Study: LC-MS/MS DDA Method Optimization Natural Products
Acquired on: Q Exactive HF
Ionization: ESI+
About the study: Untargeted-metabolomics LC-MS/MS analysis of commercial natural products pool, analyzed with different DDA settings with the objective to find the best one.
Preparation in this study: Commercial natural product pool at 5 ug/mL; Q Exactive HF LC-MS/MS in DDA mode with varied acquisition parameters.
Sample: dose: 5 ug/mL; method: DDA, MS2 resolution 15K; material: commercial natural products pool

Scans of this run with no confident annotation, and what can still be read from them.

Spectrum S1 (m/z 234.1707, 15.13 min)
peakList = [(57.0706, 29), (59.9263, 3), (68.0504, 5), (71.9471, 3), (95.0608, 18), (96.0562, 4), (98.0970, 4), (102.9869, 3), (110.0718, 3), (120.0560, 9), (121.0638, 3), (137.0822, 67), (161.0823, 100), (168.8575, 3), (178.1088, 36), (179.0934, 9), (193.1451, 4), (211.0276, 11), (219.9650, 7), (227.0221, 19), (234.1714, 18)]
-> Ion C12H20N5+, likely [M+H]+ of C12H19N5; structure open.
Fragment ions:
- 234.1714 C12H20N5+ precursor
- 193.1451 C10H17N4+
- 178.1088 C8H12N5+
- 161.0823 C8H9N4+
- 137.0822 C6H9N4+
- 120.0560 C6H6N3+
- 98.0970 C6H12N+
- 96.0562 C4H6N3+
- 95.0608 C5H7N2+
- 68.0504 C4H6N+
- 57.0706 C4H9+

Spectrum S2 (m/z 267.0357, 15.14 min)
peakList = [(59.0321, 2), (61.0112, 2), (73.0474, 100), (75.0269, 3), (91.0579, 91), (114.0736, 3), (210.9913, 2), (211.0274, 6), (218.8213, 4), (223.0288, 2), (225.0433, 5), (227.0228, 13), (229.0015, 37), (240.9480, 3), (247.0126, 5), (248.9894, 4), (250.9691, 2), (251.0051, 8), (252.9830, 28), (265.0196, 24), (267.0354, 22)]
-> Likely metal adduct ion. This scan alone may not settle the call.

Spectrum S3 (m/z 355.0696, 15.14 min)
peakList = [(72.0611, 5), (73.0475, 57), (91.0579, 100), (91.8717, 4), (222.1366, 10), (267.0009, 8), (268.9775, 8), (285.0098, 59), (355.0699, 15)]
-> Likely siloxane background ion.

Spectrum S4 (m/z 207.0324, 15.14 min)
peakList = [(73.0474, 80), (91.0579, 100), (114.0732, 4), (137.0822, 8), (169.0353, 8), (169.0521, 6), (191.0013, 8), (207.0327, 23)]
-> Likely metal adduct ion.

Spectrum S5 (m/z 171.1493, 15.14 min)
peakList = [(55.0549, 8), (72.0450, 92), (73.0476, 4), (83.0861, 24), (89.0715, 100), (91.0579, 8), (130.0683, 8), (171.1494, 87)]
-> Ion C9H19N2O+, likely [M+H]+ of C9H18N2O; structure open.
Fragment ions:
- 171.1494 C9H19N2O+ precursor
- 89.0715 C3H9N2O+
- 83.0861 C6H11+
- 72.0450 C3H6NO+
- 55.0549 C4H7+
Structure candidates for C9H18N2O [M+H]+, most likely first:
- 15% 3-Cyclohexyl-1,1-dimethylurea, CN(C)C(=O)NC1CCCCC1
- 85% none of these

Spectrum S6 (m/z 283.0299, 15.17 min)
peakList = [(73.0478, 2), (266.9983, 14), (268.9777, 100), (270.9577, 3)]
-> Likely inorganic or metal-containing ion.

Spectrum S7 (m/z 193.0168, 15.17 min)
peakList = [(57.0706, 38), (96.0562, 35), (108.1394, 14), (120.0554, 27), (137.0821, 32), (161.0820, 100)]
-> By mass alone: 57.0706 C4H9+.

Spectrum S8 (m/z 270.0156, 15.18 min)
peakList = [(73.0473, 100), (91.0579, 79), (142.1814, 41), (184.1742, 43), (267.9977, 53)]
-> Likely siloxane background ion. This scan alone may not settle the call.

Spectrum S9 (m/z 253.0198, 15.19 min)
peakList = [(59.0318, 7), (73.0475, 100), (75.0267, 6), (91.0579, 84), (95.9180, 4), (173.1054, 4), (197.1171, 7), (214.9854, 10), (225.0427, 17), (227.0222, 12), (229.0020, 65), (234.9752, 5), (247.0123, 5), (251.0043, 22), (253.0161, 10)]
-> Reads as iron adduct ion (FeC7H17O4S+).

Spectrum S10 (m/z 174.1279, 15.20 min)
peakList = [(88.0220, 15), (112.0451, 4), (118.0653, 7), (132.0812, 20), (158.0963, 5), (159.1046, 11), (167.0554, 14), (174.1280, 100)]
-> Likely 2,2,4-Trimethyl-1,2-dihydroquinoline, CC1=CC(C)(C)Nc2ccccc21 (C12H15N, [M+H]+).
Fragment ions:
- 174.1280 C12H16N+ precursor
- 159.1046 C11H13N+•
- 158.0963 C11H12N+
- 132.0812 C9H10N+
- 118.0653 C8H8N+
Structure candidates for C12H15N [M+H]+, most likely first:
- 74% 2,2,4-Trimethyl-1,2-dihydroquinoline, CC1=CC(C)(C)Nc2ccccc21
- 26% none of these

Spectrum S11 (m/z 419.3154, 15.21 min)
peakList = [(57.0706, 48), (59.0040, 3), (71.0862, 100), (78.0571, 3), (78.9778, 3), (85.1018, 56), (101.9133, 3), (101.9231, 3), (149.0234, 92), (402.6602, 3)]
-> Ion C26H43O4+, likely [M+H]+ of C26H42O4; structure open. Class: Benzene and substituted derivatives.
Fragment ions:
- 149.0234 C8H5O3+
- 85.1018 C6H13+
- 71.0862 C5H11+
- 57.0706 C4H9+
Structure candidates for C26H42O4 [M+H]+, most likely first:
- 30% Diisononyl phthalate, CC(C)CCCCCCOC(=O)c1ccccc1C(=O)OCCCCCCC(C)C
- 5% Bis(3,5,5-trimethylhexyl) phthalate, CC(CCOC(=O)c1ccccc1C(=O)OCCC(C)CC(C)(C)C)CC(C)(C)C
- 3% bis(2,4-dimethylheptyl) benzene-1,2-dicarboxylate, CCCC(C)CC(C)COC(=O)c1ccccc1C(=O)OCC(C)CC(C)CCC
- 62% none of these

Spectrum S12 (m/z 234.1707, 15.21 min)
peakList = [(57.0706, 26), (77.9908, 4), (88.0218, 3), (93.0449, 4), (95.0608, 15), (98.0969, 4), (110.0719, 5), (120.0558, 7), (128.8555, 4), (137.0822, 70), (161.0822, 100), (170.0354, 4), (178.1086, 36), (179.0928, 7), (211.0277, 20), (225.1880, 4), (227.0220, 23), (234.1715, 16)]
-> Ion C12H20N5+, likely [M+H]+ of C12H19N5; structure open.
Fragment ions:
- 234.1715 C12H20N5+ precursor
- 178.1086 C8H12N5+
- 161.0822 C8H9N4+
- 137.0822 C6H9N4+
- 120.0558 C6H6N3+
- 110.0719 C5H8N3+
- 95.0608 C5H7N2+
- 57.0706 C4H9+

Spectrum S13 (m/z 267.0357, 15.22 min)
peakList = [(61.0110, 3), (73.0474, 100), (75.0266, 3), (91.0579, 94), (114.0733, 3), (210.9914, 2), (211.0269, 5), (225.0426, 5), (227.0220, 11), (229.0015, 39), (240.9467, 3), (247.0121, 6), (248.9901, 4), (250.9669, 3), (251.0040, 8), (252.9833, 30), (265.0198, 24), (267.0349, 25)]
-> Likely metal adduct ion. This scan alone may not settle the call.

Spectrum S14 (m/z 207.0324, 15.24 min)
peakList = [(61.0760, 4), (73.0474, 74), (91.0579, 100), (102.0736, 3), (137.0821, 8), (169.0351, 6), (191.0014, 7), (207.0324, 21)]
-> Likely metal adduct ion.

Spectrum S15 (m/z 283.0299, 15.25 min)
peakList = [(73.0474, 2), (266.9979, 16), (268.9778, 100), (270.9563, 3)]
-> Likely inorganic or metal-containing ion.

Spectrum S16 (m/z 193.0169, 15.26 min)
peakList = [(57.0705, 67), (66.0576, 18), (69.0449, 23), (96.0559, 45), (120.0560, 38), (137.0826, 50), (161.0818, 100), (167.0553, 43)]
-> By mass alone: 57.0705 C4H9+.

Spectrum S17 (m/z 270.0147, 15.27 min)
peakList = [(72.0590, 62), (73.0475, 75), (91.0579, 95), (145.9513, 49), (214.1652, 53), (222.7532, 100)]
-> Likely siloxane background ion. This scan alone may not settle the call.

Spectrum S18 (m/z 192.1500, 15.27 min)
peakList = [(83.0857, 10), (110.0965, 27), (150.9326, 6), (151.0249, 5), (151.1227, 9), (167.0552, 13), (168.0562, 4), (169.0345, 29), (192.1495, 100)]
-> Best ion formula, uncertain: C11H18N3+.

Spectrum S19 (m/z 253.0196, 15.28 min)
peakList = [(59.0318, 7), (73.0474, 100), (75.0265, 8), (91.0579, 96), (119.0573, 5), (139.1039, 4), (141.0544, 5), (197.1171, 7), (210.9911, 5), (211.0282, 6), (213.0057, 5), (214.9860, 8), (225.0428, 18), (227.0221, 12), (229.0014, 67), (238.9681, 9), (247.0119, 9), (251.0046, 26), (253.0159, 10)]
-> Reads as iron adduct ion (FeC7H17O4S+).
